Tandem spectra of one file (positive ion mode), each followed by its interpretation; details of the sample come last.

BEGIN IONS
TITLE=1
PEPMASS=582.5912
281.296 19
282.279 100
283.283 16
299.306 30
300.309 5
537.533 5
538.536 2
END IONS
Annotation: Likely N-[2-(hexadecanoylamino)ethyl]octadecanamide, CCCCCCCCCCCCCCCCCC(=O)NCCNC(=O)CCCCCCCCCCCCCCC or a close isomer (C36H72N2O2, [M+NH4]+). Estimated probability 0.71. tR 626 s.
Structure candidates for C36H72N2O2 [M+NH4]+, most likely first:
0.71 N-[2-(hexadecanoylamino)ethyl]octadecanamide, CCCCCCCCCCCCCCCCCC(=O)NCCNC(=O)CCCCCCCCCCCCCCC
0.29 none of these
Assigned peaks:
537.533 C34H69N2O2+ (loss of C2H7N)
299.306 C18H39N2O+
282.279 C18H36NO+
281.296 C18H37N2+

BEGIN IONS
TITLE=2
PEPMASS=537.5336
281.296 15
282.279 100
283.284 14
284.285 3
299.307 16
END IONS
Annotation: Tentatively N-[2-(hexadecanoylamino)ethyl]hexadecanamide, CCCCCCCCCCCCCCCC(=O)NCCNC(=O)CCCCCCCCCCCCCCC or a related isomer (C34H68N2O2, [M+H]+). Class: Fatty Acyls. Estimated probability 0.68. tR 626 s.
Structure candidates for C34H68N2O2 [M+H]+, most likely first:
0.68 N-[2-(hexadecanoylamino)ethyl]hexadecanamide, CCCCCCCCCCCCCCCC(=O)NCCNC(=O)CCCCCCCCCCCCCCC
0.32 none of these
Assigned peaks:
299.307 C18H39N2O+
282.279 C18H36NO+
281.296 C18H37N2+

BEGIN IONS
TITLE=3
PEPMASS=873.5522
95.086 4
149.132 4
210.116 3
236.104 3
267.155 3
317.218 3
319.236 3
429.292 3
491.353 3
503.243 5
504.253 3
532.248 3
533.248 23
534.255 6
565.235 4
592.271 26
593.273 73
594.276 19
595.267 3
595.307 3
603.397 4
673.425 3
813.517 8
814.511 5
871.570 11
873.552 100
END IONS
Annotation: Likely siloxane background ion. This scan alone may not settle the call. Estimated probability 0.93. tR 634 s.

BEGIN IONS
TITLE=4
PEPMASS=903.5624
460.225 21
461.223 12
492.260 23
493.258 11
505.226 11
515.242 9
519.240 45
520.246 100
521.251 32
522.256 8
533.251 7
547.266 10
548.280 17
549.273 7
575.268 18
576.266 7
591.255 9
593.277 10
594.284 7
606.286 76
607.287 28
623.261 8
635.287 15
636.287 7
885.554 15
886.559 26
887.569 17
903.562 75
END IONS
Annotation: Ion C55H75N4O7+, likely [M+H]+ of C55H74N4O7; structure open. This scan alone may not settle the call. Estimated probability 0.76. tR 641 s.
Assigned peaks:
903.562 precursor
886.559 C55H74N4O6+•
885.554 C55H73N4O6+ (loss of H2O)
635.287 C37H39N4O6+
606.286 C38H40NO6+
594.284 C37H40NO6+
593.277 C35H37N4O5+
575.268 C37H37NO5+•
549.273 C35H37N2O4+
548.280 C36H38NO4+
533.251 C32H37O7+
519.240 C32H31N4O3+
505.226 C33H31NO4+•
461.223 C31H29N2O2+

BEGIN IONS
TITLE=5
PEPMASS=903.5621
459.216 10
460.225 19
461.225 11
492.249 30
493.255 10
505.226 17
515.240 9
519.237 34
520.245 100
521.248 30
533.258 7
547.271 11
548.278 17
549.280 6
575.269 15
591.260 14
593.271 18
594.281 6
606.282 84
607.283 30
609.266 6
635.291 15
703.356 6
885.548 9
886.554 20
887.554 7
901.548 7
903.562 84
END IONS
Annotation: Ion C55H75N4O7+, likely [M+H]+ of C55H74N4O7; structure open. This scan alone may not settle the call. Estimated probability 0.76. tR 642 s.
Assigned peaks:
903.562 precursor
885.548 C55H73N4O6+ (loss of H2O)
606.282 C38H40NO6+
591.260 C35H35N4O5+
548.278 C36H38NO4+
515.240 C32H35O6+
505.226 C33H31NO4+•
492.249 C28H34N3O5+
461.225 C36H29+
460.225 C32H30NO2+

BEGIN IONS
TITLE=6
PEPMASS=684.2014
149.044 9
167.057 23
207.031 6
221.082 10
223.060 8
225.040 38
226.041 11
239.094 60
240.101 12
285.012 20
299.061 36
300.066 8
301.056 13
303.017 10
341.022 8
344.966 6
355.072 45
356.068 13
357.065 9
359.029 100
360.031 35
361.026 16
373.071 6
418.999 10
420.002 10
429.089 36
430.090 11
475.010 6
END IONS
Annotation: Likely siloxane background ion. Estimated probability 0.95. tR 643 s.

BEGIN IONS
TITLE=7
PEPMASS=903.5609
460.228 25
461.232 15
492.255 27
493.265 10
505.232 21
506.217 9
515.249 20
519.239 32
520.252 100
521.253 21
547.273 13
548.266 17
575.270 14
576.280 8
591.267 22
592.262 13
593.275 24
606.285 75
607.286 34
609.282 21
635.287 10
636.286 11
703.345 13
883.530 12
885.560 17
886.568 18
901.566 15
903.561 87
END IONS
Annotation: Ion C55H75N4O7+, likely [M+H]+ of C55H74N4O7; structure open. This scan alone may not settle the call. Estimated probability 0.75. tR 644 s.
Assigned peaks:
903.561 precursor
703.345 C42H47N4O6+
636.286 C38H40N2O7+•
635.287 C37H39N4O6+
609.282 C38H41O7+
606.285 C38H40NO6+
593.275 C35H37N4O5+
547.273 C36H37NO4+•
515.249 C26H35N4O7+
506.217 C29H32NO7+
505.232 C29H33N2O6+
460.228 C32H30NO2+

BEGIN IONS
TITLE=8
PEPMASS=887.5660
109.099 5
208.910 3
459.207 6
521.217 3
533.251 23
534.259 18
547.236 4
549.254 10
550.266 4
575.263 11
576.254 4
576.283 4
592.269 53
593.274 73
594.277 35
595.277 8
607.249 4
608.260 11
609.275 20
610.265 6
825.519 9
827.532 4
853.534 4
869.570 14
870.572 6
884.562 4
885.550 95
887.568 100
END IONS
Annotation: Ion C55H75N4O6+, likely [M+H]+ of C55H74N4O6; structure open. Class: Tetrapyrroles and derivatives. This scan alone may not settle the call. Estimated probability 0.91. tR 645 s.
Assigned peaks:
887.568 precursor
827.532 C54H71N2O5+ (loss of CH4N2O)
825.519 C54H69N2O5+ (loss of CH6N2O)
608.260 C35H36N4O6+•
593.274 C35H37N4O5+
592.269 C37H38NO6+
576.283 C36H38N3O4+
575.263 C35H35N4O4+
547.236 C33H31N4O4+
534.259 C30H36N3O6+
533.251 C30H35N3O6+•
459.207 C31H27N2O2+

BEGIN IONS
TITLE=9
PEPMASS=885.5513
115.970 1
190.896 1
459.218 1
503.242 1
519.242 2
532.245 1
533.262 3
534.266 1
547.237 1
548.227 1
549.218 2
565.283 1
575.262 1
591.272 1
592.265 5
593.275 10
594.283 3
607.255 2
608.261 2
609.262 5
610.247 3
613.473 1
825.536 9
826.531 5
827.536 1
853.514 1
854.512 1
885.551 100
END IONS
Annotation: Best ion formula, uncertain: C55H73N4O6+. This scan alone may not settle the call. Estimated probability 0.77. tR 648 s.
Structure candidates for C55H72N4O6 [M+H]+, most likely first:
0.08 C=CC1=C(C)C2=NC1=CC1=NC(=C(CC)C1=CO)C=C1N=C3C(=C1C)C(=O)C(C(=O)OC)C3=C1NC(=C2)C(C)C1CCC(=O)OCC=C(C)CCCC(C)CCCC(C)CCCC(C)C
0.07 C=CC1=C(C)C2=NC1=CC1=NC(=C(CC)C1=CO)C=c1[nH]c3c(c1C)C(=O)C(C(=O)OC)C=3C1=NC(=C2)C(C)C1CCC(=O)OCC=C(C)CCCC(C)CCCC(C)CCCC(C)C
0.06 CCC1c2cc3[nH]c4c(c3C)C(=O)C(C(=O)OC)=c4c3nc(cc4[nH]c(cc(n2)C1C)c(=C(C)O)c4C)C(C)C3CCC(=O)OCC=C(C)CCCC(C)CCC=C(C)CCC=C(C)C
0.06 CCC1c2cc3[nH]c4c(c5nc(cc6[nH]c(cc(n2)C1C)c(C(C)=O)c6C)C(C)C5CCC(=O)OCC=C(C)CCCC(C)CCC=C(C)CCC=C(C)C)C(C(=O)OC)=C(O)c4c3C
0.73 none of these
Assigned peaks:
885.551 precursor
854.512 C54H68N3O6+ (loss of CH5N)
826.531 C54H70N2O5+•
608.261 C35H36N4O6+•
607.255 C35H35N4O6+
594.283 C37H40NO6+
593.275 C35H37N4O5+
592.265 C35H36N4O5+•
591.272 C38H39O6+
547.237 C35H33NO5+•
533.262 C31H37N2O6+
519.242 C34H33NO4+•

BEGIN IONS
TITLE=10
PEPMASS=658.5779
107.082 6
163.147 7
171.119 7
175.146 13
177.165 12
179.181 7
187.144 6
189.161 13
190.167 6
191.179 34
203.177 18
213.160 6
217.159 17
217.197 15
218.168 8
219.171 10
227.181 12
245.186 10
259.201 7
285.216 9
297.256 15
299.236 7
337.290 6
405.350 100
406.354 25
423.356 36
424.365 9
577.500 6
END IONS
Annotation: Ion C42H76NO4+, likely [M+NH4]+ of C42H72O4; structure open. Much of the strong signal is not assigned to this ion. tR 649 s.

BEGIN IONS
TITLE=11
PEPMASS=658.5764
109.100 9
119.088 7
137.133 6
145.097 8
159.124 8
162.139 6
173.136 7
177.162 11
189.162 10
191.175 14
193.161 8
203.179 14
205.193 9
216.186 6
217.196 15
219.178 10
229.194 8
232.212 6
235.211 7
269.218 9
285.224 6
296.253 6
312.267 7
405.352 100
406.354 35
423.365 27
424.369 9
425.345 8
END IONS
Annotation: Ion C42H76NO4+, likely [M+NH4]+ of C42H72O4; structure open. Much of the strong signal is not assigned to this ion. tR 651 s.

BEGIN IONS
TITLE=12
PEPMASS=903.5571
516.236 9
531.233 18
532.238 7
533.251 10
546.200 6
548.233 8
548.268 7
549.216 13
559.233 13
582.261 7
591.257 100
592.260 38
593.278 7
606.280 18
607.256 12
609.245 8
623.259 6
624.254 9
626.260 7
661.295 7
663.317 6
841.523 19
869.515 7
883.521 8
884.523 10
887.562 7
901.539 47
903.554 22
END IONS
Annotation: Ion C55H75N4O7+, likely [M+H]+ of C55H74N4O7; structure open. This scan alone may not settle the call. Estimated probability 0.74. tR 653 s.
Assigned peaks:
903.554 precursor
841.523 C53H69N4O5+ (loss of C2H6O2)
663.317 C39H43N4O6+
607.256 C35H35N4O6+
606.280 C36H38N4O5+•
593.278 C35H37N4O5+
591.257 C35H35N4O5+
582.261 C34H36N3O6+
559.233 C34H31N4O4+
549.216 C32H29N4O5+
546.200 C33H28N3O5+
533.251 C32H37O7+
516.236 C31H34NO6+

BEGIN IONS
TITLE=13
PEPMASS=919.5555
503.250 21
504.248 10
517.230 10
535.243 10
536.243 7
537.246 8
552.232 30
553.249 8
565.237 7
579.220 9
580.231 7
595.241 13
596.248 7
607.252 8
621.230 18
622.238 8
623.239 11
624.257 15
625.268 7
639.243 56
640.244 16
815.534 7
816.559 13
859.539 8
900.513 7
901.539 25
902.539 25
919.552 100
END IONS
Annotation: Ion C55H75N4O8+, likely [M+H]+ of C55H74N4O8; structure open. This scan alone may not settle the call. Estimated probability 0.74. tR 659 s.
Structure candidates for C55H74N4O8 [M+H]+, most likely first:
0.22 C=CC1=C(C)C2=NC1=CC1=NC(=C(CC)C1=CO)C=C1N=C(C(C(=O)O)=C1C)C(C(O)(O)C(C)=O)=C1NC(=C2)C(C)C1CCC(=O)OCC=C(C)CCCC(C)CCCC(C)CCCC(C)C
0.03 CCc1c(C=O)c2cc3[nH]c(cc4nc(c5c6nc(cc1[nH]2)C(C)=C6C(=O)C5C(=O)OC)C(CCC(=O)OCC=C(C)CCCC(C)CCCC(C)CCCC(C)C)C4C)c(C)c3C(O)CO (in silico)
0.75 none of these
Assigned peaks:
919.552 precursor
859.539 C53H71N4O6+ (loss of C2H4O2)
816.559 C54H74NO5+
639.243 C35H35N4O8+
625.268 C35H37N4O7+
624.257 C37H38NO8+
623.239 C36H35N2O8+
607.252 C35H35N4O6+
595.241 C35H35N2O7+
580.231 C35H34NO7+
552.232 C29H34N3O8+
537.246 C31H37O8+
536.243 C34H34NO5+
535.243 C30H35N2O7+
504.248 C29H34N3O5+

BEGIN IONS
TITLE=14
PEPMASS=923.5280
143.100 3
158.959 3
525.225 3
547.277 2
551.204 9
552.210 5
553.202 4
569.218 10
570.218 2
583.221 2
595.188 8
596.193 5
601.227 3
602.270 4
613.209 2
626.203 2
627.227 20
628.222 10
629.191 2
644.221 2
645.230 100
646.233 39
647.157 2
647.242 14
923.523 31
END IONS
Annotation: Ion C55H72N4NaO7+, likely [M+Na]+ of C55H72N4O7; structure open. Another ion of the same compound would help confirm this. Estimated probability 0.72. tR 667 s.
Assigned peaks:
923.523 precursor
645.230 C35H34N4NaO7+

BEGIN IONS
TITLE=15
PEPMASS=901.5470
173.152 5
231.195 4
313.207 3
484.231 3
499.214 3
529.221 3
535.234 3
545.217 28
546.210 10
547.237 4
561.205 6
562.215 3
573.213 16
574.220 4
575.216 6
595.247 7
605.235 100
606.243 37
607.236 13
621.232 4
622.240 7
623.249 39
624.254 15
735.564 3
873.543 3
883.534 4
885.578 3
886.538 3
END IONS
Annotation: Ion C55H73N4O7+, likely [M+H]+ of C55H72N4O7; structure open. tR 668 s.

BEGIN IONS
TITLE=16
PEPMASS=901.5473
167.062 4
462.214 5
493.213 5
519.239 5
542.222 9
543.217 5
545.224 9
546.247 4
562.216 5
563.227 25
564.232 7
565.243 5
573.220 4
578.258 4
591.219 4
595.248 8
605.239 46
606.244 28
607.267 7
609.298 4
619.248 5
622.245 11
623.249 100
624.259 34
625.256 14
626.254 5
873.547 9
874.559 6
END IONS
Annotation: Tentatively C=CC1=C(C)C2=NC1=CC1=NC(=C(CC)C1=CO)C=c1[nH]c3c(c1C)C(=O)C(O)(C(=O)OC)C=3C1=NC(=C2)C(C)C1CCC(=O)OCC=C(C)CCCC(C)CCCC(C)CCCC(C)C or a related isomer (C55H72N4O7, [M+H]+). Estimated probability 0.57. tR 677 s.
Structure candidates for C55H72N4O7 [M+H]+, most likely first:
0.57 C=CC1=C(C)C2=NC1=CC1=NC(=C(CC)C1=CO)C=c1[nH]c3c(c1C)C(=O)C(O)(C(=O)OC)C=3C1=NC(=C2)C(C)C1CCC(=O)OCC=C(C)CCCC(C)CCCC(C)CCCC(C)C
0.43 none of these
Assigned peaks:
873.547 C54H73N4O6+ (loss of CO)
624.259 C35H36N4O7+•
623.249 C35H35N4O7+
607.267 C38H39O7+
606.244 C35H34N4O6+•
605.239 C35H33N4O6+
565.243 C33H33N4O5+
563.227 C33H31N4O5+
546.247 C32H36NO7+
543.217 C36H31O5+
493.213 C31H29N2O4+

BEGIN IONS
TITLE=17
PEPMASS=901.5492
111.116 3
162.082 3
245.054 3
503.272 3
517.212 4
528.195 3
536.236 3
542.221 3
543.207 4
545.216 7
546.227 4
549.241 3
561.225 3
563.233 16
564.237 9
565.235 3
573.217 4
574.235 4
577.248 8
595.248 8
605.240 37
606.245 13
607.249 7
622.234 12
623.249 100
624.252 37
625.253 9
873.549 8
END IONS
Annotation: Tentatively C=CC1=C(C)C2=NC1=CC1=NC(=C(CC)C1=CO)C=c1[nH]c3c(c1C)C(=O)C(O)(C(=O)OC)C=3C1=NC(=C2)C(C)C1CCC(=O)OCC=C(C)CCCC(C)CCCC(C)CCCC(C)C or a related isomer (C55H72N4O7, [M+H]+). Estimated probability 0.57. tR 678 s.
Structure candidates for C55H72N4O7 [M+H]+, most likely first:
0.57 C=CC1=C(C)C2=NC1=CC1=NC(=C(CC)C1=CO)C=c1[nH]c3c(c1C)C(=O)C(O)(C(=O)OC)C=3C1=NC(=C2)C(C)C1CCC(=O)OCC=C(C)CCCC(C)CCCC(C)CCCC(C)C
0.43 none of these
Assigned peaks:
873.549 C54H73N4O6+ (loss of CO)
623.249 C35H35N4O7+
605.240 C35H33N4O6+
564.237 C35H34NO6+
546.227 C35H32NO5+

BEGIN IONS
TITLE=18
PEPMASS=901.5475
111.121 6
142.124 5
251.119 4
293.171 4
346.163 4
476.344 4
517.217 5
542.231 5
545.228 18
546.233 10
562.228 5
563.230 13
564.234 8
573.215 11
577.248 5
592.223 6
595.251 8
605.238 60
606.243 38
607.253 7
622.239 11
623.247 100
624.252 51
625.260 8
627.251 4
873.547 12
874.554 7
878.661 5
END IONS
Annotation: Tentatively C=CC1=C(C)C2=NC1=CC1=NC(=C(CC)C1=CO)C=c1[nH]c3c(c1C)C(=O)C(O)(C(=O)OC)C=3C1=NC(=C2)C(C)C1CCC(=O)OCC=C(C)CCCC(C)CCCC(C)CCCC(C)C or a related isomer (C55H72N4O7, [M+H]+). Estimated probability 0.57. tR 679 s.
Structure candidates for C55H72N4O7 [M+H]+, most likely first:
0.57 C=CC1=C(C)C2=NC1=CC1=NC(=C(CC)C1=CO)C=c1[nH]c3c(c1C)C(=O)C(O)(C(=O)OC)C=3C1=NC(=C2)C(C)C1CCC(=O)OCC=C(C)CCCC(C)CCCC(C)CCCC(C)C
0.43 none of these
Assigned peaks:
623.247 C35H35N4O7+
622.239 C35H34N4O7+•
607.253 C35H35N4O6+
605.238 C35H33N4O6+
573.215 C34H29N4O5+
563.230 C33H31N4O5+
545.228 C31H33N2O7+
542.231 C36H32NO4+
293.171 C12H25N2O6+
251.119 C16H15N2O+

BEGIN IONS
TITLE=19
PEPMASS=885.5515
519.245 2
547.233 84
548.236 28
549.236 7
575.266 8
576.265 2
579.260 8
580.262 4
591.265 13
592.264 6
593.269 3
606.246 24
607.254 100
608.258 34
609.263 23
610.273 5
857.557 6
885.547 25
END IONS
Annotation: Ion C55H73N4O6+, likely [M+H]+ of C55H72N4O6; structure open. Class: Tetrapyrroles and derivatives. Estimated probability 0.89. tR 682 s.
Structure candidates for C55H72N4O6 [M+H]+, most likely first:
0.30 C=CC1=C(C)C2=NC1=CC1=NC(=C(CC)C1=CO)C=c1[nH]c3c(c1C)C(=O)C(C(=O)OC)C=3C1=NC(=C2)C(C)C1CCC(=O)OCC=C(C)CCCC(C)CCCC(C)CCCC(C)C
0.07 C=CC1=C(C)C2=NC1=CC1=NC(=CC3=NC4=C(C5=NC(=C2)C(C)C5CCC(=O)OCC=C(C)CCCC(C)CCCC(C)CCCC(C)C)C(O)(C(=O)OC)C(=O)C4=C3C)C(CC)=C1C
0.04 C=CC1=C2C=C3N=C(C=c4[nH]c5c(c4C)C(=O)C(C(=O)OC)C=5C4=NC(=CC(=N2)C1=CO)C(C)C4CCC(=O)OCC=C(C)CCCC(C)CCCC(C)CCCC(C)C)C(CC)=C3C
0.59 none of these
Assigned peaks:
885.547 precursor
857.557 C54H73N4O5+ (loss of CO)
607.254 C35H35N4O6+
606.246 C35H34N4O6+•
579.260 C34H35N4O5+
575.266 C35H35N4O4+
547.233 C33H31N4O4+

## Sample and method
Organism or sample type: Atta texana
Mass spectrometer: maXis
Study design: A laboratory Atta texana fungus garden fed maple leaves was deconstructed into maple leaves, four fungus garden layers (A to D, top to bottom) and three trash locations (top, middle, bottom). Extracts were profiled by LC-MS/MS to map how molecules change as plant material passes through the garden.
This injection: method: C18 reversed phase LC, maXis Q-TOF, ESI positive; setting: fungus garden layer C; extract: dichloromethane-methanol (2:1); material: fungus garden
Study: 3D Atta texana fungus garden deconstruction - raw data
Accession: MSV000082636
